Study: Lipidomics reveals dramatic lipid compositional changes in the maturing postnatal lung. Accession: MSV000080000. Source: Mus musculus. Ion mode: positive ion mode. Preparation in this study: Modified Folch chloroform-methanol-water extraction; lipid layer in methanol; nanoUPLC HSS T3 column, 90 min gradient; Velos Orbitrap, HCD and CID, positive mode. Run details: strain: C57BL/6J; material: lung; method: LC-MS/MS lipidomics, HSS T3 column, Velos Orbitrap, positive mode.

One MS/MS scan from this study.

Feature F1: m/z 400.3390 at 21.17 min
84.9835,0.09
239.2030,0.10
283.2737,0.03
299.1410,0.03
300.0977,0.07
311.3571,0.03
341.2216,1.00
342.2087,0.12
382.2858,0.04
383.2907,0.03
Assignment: Best ion formula, uncertain: C23H46NO4+. A better scan would help confirm this. Much of the strong signal is not assigned to this ion.
